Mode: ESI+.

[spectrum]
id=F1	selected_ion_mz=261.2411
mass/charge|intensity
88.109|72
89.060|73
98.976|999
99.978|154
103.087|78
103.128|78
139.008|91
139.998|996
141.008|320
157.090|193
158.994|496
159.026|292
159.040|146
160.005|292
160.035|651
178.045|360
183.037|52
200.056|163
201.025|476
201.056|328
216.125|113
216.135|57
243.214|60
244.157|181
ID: Low-mass fragments fit 89.060 C4H9O2+. tR 95 s.

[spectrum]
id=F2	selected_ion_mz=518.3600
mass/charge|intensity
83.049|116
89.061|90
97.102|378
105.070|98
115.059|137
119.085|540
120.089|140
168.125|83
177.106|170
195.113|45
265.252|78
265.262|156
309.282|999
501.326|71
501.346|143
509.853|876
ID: Low-mass fragments fit 105.070 C8H9+, 97.102 C7H13+, 89.061 C4H9O2+. tR 111 s.

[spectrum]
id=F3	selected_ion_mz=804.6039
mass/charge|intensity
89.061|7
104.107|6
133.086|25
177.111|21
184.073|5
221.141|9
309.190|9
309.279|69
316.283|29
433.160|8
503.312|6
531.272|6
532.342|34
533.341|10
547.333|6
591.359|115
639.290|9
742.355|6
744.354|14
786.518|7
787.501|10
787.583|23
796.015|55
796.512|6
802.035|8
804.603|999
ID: Mass differences fit NH3 to 787.583. Low-mass fragments fit 89.061 C4H9O2+. tR 119 s.

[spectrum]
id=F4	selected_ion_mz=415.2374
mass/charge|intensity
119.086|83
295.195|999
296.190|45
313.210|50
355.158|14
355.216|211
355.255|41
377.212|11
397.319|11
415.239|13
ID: Mass differences fit C2H4O2 to 355.216. Low-mass fragments fit 119.086 C9H11+. Ranked ion formulas (unconfirmed): C19H35N4O4S+ 0.10. tR 133 s.

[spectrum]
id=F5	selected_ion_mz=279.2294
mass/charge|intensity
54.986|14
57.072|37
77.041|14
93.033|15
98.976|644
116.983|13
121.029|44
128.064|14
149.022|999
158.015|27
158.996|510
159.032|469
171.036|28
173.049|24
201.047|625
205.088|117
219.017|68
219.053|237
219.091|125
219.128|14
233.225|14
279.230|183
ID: Best ion formula, uncertain: C16H32NaO2+. This ion alone may not settle the call. Some main peaks are unassigned, so the spectrum may be mixed. tR 135 s.

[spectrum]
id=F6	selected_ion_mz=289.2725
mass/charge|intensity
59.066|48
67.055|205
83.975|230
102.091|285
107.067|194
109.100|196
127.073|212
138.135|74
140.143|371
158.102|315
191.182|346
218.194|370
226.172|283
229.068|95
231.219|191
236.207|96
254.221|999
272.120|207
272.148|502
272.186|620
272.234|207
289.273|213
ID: Low-mass fragments fit 67.055 C5H7+. tR 135 s.

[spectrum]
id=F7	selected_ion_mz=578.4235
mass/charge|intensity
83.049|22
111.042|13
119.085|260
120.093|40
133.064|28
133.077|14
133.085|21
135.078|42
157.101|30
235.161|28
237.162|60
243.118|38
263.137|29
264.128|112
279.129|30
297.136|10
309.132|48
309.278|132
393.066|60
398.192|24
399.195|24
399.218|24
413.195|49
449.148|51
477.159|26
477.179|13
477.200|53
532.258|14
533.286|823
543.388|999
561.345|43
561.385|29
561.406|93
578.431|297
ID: Mass differences fit H2O + NH3 to 543.388. Low-mass fragments fit 119.085 C9H11+. tR 139 s.

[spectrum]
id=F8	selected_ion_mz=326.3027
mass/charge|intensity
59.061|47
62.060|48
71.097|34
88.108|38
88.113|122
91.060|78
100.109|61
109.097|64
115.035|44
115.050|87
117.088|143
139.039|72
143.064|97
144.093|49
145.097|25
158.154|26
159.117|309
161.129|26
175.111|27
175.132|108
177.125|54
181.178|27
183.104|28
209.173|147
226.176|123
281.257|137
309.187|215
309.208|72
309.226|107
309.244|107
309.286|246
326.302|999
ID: Low-mass fragments fit 115.050 C4H7N2O2+, 88.113 C5H14N+, 62.060 C2H8NO+, 59.061 C2H7N2+. tR 141 s.

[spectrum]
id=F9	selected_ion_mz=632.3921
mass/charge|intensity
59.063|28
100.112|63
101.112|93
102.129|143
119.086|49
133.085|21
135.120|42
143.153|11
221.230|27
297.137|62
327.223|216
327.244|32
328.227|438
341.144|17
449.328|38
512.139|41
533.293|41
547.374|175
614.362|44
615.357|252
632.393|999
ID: Low-mass fragments fit 119.086 C9H11+, 102.129 C6H16N+, 100.112 C6H14N+. Ranked ion formulas (unconfirmed): C32H59NO9P+ 0.09. tR 142 s.

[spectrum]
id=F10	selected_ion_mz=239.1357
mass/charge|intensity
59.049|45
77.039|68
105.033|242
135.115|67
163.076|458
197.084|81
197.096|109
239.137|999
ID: Low-mass fragments fit 59.049 C3H7O+. tR 143 s.

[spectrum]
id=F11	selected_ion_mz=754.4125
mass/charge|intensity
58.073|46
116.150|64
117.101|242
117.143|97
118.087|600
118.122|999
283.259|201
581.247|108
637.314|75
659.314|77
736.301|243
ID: Low-mass fragments fit 118.122 C6H16NO+, 118.087 C5H12NO2+. tR 149 s.

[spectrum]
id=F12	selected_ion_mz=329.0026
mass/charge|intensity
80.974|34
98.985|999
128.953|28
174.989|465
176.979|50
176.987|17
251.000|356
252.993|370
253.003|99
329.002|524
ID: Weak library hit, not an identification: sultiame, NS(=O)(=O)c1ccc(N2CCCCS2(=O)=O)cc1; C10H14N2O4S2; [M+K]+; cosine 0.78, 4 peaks. tR 169 s.

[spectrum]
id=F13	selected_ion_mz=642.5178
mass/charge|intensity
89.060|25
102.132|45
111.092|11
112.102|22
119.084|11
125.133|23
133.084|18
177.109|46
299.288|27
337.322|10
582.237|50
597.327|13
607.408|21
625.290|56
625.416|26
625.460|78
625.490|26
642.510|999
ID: Mass differences fit NH3 to 625.490. Low-mass fragments fit 125.133 C9H17+, 111.092 C6H11N2+, 89.060 C4H9O2+. Commonly read as 89.060 (polyethylene glycol unit), though other structures fit. tR 170 s.

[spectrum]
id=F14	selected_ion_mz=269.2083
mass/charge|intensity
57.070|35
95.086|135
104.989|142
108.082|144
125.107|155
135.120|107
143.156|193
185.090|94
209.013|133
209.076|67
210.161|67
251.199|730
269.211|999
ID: Mass differences fit H2O to 251.199. Low-mass fragments fit 143.156 C8H19N2+. Ranked ion formulas (unconfirmed): C12H25N6O+ 0.17. tR 174 s.

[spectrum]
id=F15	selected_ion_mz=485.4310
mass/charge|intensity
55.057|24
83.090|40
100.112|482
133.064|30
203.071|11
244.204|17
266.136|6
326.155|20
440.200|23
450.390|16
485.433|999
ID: Fragment formulas: 133.064 C9H9O+, 100.112 C6H14N+. Best ion formula, uncertain: C28H57N2O4+. tR 178 s.

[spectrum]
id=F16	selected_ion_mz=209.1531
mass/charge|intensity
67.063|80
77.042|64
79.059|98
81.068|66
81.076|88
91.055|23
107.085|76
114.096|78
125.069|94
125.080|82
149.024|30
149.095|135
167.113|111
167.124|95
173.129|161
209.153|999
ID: Best ion formula, uncertain: C13H21O2+. This ion alone may not settle the call. tR 179 s.

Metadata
Method: positive ion mode
Run type: pooled QC
Data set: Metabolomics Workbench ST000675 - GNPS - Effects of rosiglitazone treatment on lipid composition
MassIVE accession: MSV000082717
